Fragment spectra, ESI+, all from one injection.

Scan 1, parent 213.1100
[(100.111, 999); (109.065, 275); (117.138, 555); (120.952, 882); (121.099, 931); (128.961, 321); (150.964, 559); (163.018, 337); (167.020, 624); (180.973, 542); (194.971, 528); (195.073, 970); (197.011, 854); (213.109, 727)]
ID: No formula scored well. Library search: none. Retention 619 s.

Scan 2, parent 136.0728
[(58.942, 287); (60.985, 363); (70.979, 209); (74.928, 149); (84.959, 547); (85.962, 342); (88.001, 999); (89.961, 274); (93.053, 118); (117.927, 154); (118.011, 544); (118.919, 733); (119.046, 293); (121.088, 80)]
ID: Composition C6H11NNaO+; not identified further. This ion alone may not settle the call. Some main peaks are unassigned, so the spectrum may be mixed. Retention 369 s.

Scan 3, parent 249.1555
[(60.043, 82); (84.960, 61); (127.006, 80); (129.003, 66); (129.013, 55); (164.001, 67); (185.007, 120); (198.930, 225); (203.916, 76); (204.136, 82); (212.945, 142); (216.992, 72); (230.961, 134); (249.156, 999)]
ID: Precursor loses CH3NO to 204.136. No formula scored well. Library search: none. Retention 333 s.

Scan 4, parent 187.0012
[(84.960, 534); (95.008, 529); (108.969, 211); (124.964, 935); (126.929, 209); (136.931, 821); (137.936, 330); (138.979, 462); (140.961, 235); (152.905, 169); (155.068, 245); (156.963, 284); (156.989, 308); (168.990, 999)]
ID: Precursor loses H2O to 168.990, C2H6O to 140.961. No formula scored well. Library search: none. Retention 603 s.

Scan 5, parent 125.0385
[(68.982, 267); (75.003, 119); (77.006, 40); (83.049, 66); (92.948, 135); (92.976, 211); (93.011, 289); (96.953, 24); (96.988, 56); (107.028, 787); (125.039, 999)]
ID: Reads as aluminium adduct ion (AlC2H10O4+). Confidence 0.79. Retention 543 s.

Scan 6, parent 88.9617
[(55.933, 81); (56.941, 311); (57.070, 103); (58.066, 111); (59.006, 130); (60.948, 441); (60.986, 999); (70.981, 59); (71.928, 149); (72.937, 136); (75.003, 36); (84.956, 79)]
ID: Likely inorganic or metal-containing ion. Confidence 0.80. Retention 426 s.

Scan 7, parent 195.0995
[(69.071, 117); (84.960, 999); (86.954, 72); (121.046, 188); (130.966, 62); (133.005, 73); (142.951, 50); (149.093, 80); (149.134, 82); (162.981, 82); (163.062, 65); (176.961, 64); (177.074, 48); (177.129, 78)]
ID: No formula scored well. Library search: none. Retention 641 s.

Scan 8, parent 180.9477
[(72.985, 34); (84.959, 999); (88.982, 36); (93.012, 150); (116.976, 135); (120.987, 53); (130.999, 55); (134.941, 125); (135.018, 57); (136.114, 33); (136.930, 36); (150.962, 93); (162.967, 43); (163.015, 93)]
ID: Likely inorganic or metal-containing ion. Confidence 0.80. Retention 428 s.

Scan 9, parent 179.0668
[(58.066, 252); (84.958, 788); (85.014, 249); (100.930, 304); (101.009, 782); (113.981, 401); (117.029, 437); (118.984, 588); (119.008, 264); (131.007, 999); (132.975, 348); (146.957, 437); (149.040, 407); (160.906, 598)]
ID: No formula scored well. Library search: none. Retention 328 s.

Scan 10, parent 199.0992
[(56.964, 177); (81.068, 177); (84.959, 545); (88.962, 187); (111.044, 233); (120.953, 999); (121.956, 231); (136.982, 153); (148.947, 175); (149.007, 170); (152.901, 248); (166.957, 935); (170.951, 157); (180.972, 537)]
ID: No formula scored well. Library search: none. Retention 425 s.

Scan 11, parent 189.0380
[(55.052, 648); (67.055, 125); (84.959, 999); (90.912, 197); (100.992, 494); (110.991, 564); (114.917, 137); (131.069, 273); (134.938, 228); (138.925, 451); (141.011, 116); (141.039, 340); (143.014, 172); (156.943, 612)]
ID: Precursor loses C6H6 to 110.991. No formula scored well. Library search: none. Retention 602 s.

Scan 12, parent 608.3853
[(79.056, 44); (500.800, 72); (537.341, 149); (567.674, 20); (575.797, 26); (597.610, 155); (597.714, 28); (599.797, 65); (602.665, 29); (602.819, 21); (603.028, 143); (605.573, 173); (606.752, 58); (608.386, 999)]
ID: Tentative composition C26H58NO14+. This scan alone may not settle the call. Retention 566 s.

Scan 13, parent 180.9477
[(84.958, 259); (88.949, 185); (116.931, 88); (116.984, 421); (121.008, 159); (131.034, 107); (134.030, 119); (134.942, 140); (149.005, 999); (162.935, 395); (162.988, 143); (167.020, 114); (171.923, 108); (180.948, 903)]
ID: Likely inorganic or metal-containing ion. Confidence 0.80. Retention 395 s.

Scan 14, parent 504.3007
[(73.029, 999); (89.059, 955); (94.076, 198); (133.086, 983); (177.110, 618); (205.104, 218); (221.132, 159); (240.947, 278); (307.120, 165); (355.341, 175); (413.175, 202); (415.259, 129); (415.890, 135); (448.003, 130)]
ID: Likely formula C21H42O12 ([M+NH4]+, ion C21H46NO12+). This scan alone may not settle the call. Confidence 0.87. Retention 546 s.
Annotated peaks: 221.132 = C17H17+; 177.110 = C8H17O4+; 133.086 = C6H13O3+; 89.059 = C4H9O2+; 73.029 = C3H5O2+

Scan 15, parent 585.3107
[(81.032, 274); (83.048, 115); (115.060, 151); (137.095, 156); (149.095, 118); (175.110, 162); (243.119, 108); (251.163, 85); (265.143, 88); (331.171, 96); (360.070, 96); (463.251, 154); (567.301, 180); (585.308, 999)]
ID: Precursor loses H2O to 567.301. Tentative formulas, best first: C32H45N2O8+ (94% of fragment height). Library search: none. Retention 559 s.

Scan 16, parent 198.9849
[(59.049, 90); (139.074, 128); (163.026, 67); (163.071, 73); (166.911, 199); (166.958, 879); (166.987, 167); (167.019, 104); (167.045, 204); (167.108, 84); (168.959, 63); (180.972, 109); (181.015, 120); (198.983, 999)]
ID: Likely inorganic or metal-containing ion. This scan alone may not settle the call. Confidence 0.76. Retention 389 s.

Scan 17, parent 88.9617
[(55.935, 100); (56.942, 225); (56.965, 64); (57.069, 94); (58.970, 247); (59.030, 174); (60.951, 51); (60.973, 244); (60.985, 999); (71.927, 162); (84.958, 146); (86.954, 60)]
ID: Likely inorganic or metal-containing ion. Confidence 0.80. Retention 470 s.

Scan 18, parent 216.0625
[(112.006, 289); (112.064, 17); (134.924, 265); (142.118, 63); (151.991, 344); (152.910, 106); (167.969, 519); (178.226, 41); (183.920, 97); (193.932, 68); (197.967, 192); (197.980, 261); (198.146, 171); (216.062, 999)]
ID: Composition C10H11NNaO3+; not identified further. This ion alone may not settle the call. Some main peaks are unassigned, so the spectrum may be mixed. Retention 426 s.

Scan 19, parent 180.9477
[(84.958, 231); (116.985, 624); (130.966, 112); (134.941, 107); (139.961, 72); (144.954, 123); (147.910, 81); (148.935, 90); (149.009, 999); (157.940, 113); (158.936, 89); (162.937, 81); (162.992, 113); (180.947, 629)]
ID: Likely inorganic or metal-containing ion. Confidence 0.80. Retention 459 s.

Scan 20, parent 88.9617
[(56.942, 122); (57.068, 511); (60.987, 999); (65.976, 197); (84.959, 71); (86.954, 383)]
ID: Likely inorganic or metal-containing ion. Confidence 0.80. Retention 602 s.

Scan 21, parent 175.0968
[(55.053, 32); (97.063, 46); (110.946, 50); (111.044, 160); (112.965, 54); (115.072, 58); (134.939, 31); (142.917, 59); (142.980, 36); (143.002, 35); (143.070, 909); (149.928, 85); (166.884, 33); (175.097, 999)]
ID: Likely formula C8H14O4 ([M+H]+, ion C8H15O4+). This scan alone may not settle the call. Confidence 0.75. Retention 597 s.
Annotated peaks: 175.097 = precursor; 143.070 = C7H11O3+ loss of CH4O; 111.044 = C6H7O2+ loss of C2H8O2; 97.063 = C6H9O+ loss of C2H6O3
Ranked candidates for C8H14O4 [M+H]+: Dimethyl adipate, COC(=O)CCCCC(=O)OC: 0.20; 1,4-dimethoxybut-2-en-1-yl acetate, COCC=CC(OC)OC(C)=O: 0.14; 5,6-dimethoxy-2-methyloxan-3-one, COC1CC(=O)C(C)OC1OC: 0.04; Arlasolve DMI, COC1COC2C(OC)COC12: 0.04; not listed: 0.58

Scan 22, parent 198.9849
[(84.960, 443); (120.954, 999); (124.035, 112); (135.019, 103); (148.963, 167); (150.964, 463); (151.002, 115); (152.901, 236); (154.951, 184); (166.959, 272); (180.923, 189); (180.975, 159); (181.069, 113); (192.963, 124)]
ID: Precursor loses H2O to 180.975, CH4O to 166.959. No formula scored well. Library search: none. Retention 446 s.

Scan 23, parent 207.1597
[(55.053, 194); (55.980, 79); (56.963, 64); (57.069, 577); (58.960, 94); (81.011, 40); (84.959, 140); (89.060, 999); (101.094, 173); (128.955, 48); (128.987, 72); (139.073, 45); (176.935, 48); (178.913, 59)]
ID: [M+H]+ of C10H22O4, probably Triethylene glycol monobutyl ether, CCCCOCCOCCOCCO. Class: Organooxygen compounds. Confidence 0.87. Retention 628 s.
Annotated peaks: 101.094 = C6H13O+ loss of C4H10O3; 89.060 = C4H9O2+ loss of C6H14O2; 57.069 = C4H9+ loss of C6H14O4; 55.053 = C4H7+ loss of C6H16O4
Ranked candidates for C10H22O4 [M+H]+: Triethylene glycol monobutyl ether, CCCCOCCOCCOCCO: 0.87; not listed: 0.13

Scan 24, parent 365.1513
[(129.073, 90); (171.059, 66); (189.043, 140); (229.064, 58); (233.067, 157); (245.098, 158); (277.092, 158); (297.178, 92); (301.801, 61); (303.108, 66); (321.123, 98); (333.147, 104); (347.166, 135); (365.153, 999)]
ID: Tentative formulas, best first: C18H25N2O4S+ (64% of fragment height). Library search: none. Retention 419 s.

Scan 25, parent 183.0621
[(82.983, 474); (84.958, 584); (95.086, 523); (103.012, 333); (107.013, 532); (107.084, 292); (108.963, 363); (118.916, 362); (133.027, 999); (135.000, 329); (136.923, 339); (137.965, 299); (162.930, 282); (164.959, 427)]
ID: No formula scored well. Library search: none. Retention 529 s.

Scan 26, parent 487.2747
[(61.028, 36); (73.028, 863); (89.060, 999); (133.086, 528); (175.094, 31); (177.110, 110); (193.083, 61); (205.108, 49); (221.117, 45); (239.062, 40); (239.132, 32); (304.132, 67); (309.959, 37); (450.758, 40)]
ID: Tentative composition C21H43O12+. This ion alone may not settle the call. Confidence 0.89. Retention 544 s.
Annotated peaks: 221.117 = C13H17O3+; 205.108 = C9H17O5+; 177.110 = C8H17O4+; 133.086 = C6H13O3+; 89.060 = C4H9O2+; 73.028 = C3H5O2+

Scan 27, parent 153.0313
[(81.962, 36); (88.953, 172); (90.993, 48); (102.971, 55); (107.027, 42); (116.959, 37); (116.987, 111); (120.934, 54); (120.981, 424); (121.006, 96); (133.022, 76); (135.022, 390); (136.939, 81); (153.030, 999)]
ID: Precursor loses CH4O to 121.006. No formula scored well. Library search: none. Retention 553 s.

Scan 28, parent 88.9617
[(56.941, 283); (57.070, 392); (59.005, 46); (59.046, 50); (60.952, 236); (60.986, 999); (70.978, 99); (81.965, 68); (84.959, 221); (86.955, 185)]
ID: Likely inorganic or metal-containing ion. Confidence 0.80. Retention 362 s.

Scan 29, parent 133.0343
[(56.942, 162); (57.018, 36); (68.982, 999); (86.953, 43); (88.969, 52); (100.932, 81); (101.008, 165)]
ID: Reads as magnesium adduct ion (MgC3H9O4+). Confidence 0.74. Retention 595 s.

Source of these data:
Organism or sample type: Mus musculus
MS platform: 6545 Q-TOF LC/MS
Study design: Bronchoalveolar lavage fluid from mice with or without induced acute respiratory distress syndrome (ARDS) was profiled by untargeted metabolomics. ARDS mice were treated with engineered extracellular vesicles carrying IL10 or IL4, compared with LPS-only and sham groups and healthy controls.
Preparation in this study: BALF extracted with chloroform-methanol-water (1:3:1); LC-MS/MS on Agilent 6545 Q-TOF, Poroshell 120 SB-C18 column (2.1x100 mm, 2.7 um), positive mode.
Extract: chloroform-methanol-water (1:3:1)
Material: bronchoalveolar lavage fluid
Treatment: LPS ARDS plus IL4 engineered EVs
Latitude and longitude as deposited: 40.00 N, 83.02 W
Health: ARDS model
Dataset: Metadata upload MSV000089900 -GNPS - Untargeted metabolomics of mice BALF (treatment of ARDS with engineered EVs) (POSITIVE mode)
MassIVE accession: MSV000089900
